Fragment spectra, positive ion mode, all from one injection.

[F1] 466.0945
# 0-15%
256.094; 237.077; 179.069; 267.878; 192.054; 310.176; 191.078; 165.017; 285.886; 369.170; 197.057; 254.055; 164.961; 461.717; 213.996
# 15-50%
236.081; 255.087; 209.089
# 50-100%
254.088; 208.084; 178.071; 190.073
Likely formula C14H20N5O11P ([M+H]+, ion C14H21N5O11P+). Likely class: Purine nucleotides. This scan alone may not settle the call. Retention 18.3 min.
Chance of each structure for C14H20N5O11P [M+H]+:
O=C(O)C(CCO)Nc1nc2c(ncn2C2OC(COP(=O)(O)O)C(O)C2O)c(=O)[nH]1, p=0.14
CC(Nc1nc2c(ncn2C2OC(COP(=O)(O)O)C(O)C2O)c(=O)[nH]1)C(O)C(=O)O (in silico), p=0.05
none of these, p=0.81

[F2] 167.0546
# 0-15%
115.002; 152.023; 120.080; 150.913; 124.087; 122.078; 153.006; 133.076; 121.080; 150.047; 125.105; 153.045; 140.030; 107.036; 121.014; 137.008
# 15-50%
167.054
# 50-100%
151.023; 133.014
Best ion formula, uncertain: C5H11O6+. Retention 18.3 min.
Peak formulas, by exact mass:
115.002 = C4H3O4+
133.014 = C4H5O5+
151.023 = C4H7O6+
167.054 = precursor
Chance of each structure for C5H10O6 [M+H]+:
Xylonic acid, O=C(O)C(O)C(O)C(O)CO, p=0.18
Xylan,Birch, OC1OC(O)C(O)C(O)C1O, p=0.05
none of these, p=0.77

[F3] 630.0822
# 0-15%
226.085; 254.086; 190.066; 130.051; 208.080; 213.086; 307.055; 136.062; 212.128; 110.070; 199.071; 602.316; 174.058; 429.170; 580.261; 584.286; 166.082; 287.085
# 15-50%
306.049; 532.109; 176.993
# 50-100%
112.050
Best ion formula, uncertain: C18H26N5O16P2+. Retention 18.4 min.
Peak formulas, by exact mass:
110.070 = C5H8N3+
112.050 = C4H6N3O+
166.082 = C4H12N3O4+
532.109 = C18H23N5O12P+
Chance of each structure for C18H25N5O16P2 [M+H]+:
Nc1ccn(C2OC(COP(=O)(O)OP(=O)(O)OCC3OC(n4ccc(=O)[nH]c4=O)C(O)C3O)C(O)C2O)c(=O)n1, p=0.20
Nc1ccn(C2OC(COP(=O)(O)O)C(OP(=O)(O)OCC3OC(n4ccc(=O)[nH]c4=O)C(O)C3O)C2O)c(=O)n1, p=0.14
Nc1ccn(C2OC(COP(=O)(O)O)C(O)C2OP(=O)(O)OCC2OC(n3ccc(=O)[nH]c3=O)C(O)C2O)c(=O)n1, p=0.03
none of these, p=0.63

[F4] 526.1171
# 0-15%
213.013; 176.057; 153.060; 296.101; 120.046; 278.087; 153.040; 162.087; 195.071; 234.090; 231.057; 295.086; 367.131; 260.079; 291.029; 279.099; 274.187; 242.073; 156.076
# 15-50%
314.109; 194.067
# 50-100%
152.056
Likely formula C16H24N5O13P ([M+H]+, ion C16H25N5O13P+). Likely class: Purine nucleotides. Retention 18.4 min.
Peak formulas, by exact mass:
120.046 = C7H6NO+

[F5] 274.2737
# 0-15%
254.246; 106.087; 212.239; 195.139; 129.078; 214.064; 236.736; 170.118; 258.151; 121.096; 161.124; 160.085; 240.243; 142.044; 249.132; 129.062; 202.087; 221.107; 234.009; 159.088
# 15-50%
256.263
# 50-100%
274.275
Best ion formula, uncertain: C16H36NO2+. Retention 18.5 min.

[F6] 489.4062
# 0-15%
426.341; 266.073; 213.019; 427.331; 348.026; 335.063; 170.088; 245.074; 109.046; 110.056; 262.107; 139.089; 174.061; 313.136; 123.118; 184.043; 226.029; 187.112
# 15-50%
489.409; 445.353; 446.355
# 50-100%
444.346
Best ion formula, uncertain: C30H53N2O3+. Retention 18.5 min.
Peak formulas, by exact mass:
123.118 = C9H15+
187.112 = C13H15O+
426.341 = C28H44NO2+
427.331 = C27H43N2O2+
444.346 = C28H46NO3+
489.409 = precursor

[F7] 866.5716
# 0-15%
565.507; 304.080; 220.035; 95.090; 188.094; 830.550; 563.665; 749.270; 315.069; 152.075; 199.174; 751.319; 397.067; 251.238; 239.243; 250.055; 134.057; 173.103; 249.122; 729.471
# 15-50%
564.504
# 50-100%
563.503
Best ion formula, uncertain: C44H85NO13P+. Retention 19.0 min.
Peak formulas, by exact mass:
188.094 = C8H14NO4+
563.503 = C36H67O4+
830.550 = C44H81NO11P+

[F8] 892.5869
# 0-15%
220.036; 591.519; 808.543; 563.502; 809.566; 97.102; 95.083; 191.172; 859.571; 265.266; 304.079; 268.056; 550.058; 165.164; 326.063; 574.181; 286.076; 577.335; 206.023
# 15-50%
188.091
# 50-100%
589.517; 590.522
Best ion formula, uncertain: C46H87NO13P+. Retention 19.2 min.
Peak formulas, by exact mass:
97.102 = C7H13+
188.091 = C8H14NO4+
220.036 = C7H11NO5P+
590.522 = C34H73NO4P+

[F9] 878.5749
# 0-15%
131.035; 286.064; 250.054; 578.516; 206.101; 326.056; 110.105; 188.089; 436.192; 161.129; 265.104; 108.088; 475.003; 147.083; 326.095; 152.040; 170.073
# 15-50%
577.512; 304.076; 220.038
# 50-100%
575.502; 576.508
Best ion formula, uncertain: C45H85NO13P+. Retention 19.3 min.
Peak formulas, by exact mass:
131.035 = C5H7O4+
206.101 = C8H16NO5+
250.054 = C8H12NO8+
265.104 = C21H13+
326.056 = C17H13NO4P+
576.508 = C33H71NO4P+

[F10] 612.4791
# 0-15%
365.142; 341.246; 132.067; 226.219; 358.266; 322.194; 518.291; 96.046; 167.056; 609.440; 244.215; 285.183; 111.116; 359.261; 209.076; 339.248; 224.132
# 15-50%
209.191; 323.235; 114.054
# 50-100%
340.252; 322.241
By mass alone: 111.116 C8H15+, 96.046 C5H6NO+. No formula scored well. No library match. Retention 19.4 min.

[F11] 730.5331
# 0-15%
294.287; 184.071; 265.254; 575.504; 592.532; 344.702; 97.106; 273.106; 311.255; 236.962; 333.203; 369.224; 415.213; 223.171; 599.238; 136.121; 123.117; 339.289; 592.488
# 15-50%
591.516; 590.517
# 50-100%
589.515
Best ion formula, uncertain: C40H77NO8P+. Likely class: Glycerophospholipids. Retention 19.5 min.
Peak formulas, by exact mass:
123.117 = C9H15+
184.071 = C5H15NO4P+
223.171 = C14H23O2+
265.254 = C18H33O+
311.255 = C19H35O3+
333.203 = C20H29O4+
339.289 = C21H39O3+
575.504 = C37H67O4+
589.515 = C38H69O4+
592.532 = C37H70NO4+

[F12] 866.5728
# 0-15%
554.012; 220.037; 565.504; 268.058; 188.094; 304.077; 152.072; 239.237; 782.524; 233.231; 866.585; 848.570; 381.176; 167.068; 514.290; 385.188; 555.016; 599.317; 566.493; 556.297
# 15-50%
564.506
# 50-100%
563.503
Best ion formula, uncertain: C44H85NO13P+. Retention 19.6 min.
Peak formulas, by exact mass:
152.072 = C8H10NO2+
239.237 = C16H31O+
563.503 = C36H67O4+
866.585 = precursor

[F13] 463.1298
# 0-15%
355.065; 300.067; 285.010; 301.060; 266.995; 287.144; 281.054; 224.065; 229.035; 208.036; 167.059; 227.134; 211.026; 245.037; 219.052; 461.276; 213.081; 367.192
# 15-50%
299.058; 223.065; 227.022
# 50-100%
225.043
Best ion formula, uncertain: C23H22F3N2O3S+. Retention 19.7 min.
Peak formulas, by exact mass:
167.059 = C11H7N2+
208.036 = C11H5F3N+
213.081 = C13H10FN2+

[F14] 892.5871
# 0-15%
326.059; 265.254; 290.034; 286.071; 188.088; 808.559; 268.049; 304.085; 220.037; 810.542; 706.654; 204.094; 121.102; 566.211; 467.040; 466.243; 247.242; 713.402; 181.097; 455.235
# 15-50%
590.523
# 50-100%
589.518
Tentatively the lipid PI 37:3 (C46H83O13P, [M+NH4]+). Retention 19.8 min.
Peak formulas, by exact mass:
121.102 = C9H13+
181.097 = C7H18O3P+
247.242 = C18H31+
265.254 = C18H33O+
589.518 = C38H69O4+

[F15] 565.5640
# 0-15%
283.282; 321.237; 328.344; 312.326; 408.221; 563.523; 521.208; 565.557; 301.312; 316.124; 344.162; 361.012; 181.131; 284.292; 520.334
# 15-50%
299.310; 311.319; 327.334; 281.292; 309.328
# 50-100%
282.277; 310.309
[M+H]+ of C36H72N2O2; a weak lead is N-[2-(hexadecanoylamino)ethyl]octadecanamide, CCCCCCCCCCCCCCCCCC(=O)NCCNC(=O)CCCCCCCCCCCCCCC or something close to it. This scan alone may not settle the call. Retention 19.8 min.
Peak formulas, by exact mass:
281.292 = C18H37N2+
282.277 = C18H36NO+
284.292 = C18H38NO+
309.328 = C20H41N2+
310.309 = C20H40NO+
327.334 = C20H43N2O+
Chance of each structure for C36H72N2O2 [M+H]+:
N-[2-(hexadecanoylamino)ethyl]octadecanamide, CCCCCCCCCCCCCCCCCC(=O)NCCNC(=O)CCCCCCCCCCCCCCC, p=0.69
none of these, p=0.31

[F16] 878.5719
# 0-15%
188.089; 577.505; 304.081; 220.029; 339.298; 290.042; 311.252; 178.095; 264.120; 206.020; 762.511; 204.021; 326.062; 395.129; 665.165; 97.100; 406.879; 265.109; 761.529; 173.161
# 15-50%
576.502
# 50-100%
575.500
Best ion formula, uncertain: C45H85NO13P+. Retention 19.9 min.
Peak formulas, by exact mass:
97.100 = C7H13+
206.020 = C6H9NO5P+
Chance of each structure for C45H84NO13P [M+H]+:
CCCCCC=CCC=CCCCCCCCC(=O)OC(COC(=O)CCCCCCCCCCCCCCC)COP(=O)(O)OCCNC1OC(CO)C(O)C(O)C1O, p=0.04
CCCCCC=CCC=CCCCCCCCC(=O)OC(COC(=O)CCCCCCCCCCCCCCC)COP(=O)(O)OCCNCC1(O)OCC(O)C(O)C1O, p=0.04
none of these, p=0.92

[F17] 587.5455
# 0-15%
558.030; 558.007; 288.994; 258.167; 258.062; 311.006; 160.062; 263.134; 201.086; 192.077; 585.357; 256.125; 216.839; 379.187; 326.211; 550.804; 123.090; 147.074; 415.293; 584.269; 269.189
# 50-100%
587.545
The ion is C36H72N2NaO2+. Another ion of the same compound would help confirm this. Retention 20.0 min.

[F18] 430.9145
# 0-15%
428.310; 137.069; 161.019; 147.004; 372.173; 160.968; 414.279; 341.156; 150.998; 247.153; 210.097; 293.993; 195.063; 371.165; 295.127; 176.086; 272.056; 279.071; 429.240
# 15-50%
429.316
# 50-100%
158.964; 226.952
Reads as inorganic or metal-containing ion. Retention 20.2 min.

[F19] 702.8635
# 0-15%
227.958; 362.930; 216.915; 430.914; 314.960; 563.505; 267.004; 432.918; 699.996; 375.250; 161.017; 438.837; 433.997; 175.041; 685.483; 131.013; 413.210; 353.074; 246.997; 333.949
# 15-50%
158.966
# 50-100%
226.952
Probably not a sample metabolite as such: salt cluster ion, C7H14O21P2Na9+. This scan alone may not settle the call. Retention 20.2 min.

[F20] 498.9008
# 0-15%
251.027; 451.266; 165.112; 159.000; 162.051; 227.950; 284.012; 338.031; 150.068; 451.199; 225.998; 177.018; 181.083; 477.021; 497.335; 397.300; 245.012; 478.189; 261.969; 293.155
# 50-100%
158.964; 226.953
Reads as inorganic or metal-containing ion. This scan alone may not settle the call. Retention 20.2 min.

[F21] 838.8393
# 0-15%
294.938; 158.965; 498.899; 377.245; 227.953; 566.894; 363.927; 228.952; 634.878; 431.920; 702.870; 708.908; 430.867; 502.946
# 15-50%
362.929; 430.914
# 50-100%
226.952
Probably not a sample metabolite as such: salt cluster ion, C12H8O20F6Na11+. Retention 20.3 min.

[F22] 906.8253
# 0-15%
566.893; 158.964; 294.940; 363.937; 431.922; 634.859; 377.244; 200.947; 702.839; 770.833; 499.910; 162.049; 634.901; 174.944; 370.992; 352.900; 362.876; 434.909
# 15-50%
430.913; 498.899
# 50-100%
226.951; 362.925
Probably not a sample metabolite as such: salt cluster ion, C13H13O26Na14+. Retention 20.3 min.

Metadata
Species named by the depositors: Colostethus panamansis
Mass spectrometer: maXis
Extract: ethyl acetate
Medium: R2A broth
Setting: dorsal skin
Data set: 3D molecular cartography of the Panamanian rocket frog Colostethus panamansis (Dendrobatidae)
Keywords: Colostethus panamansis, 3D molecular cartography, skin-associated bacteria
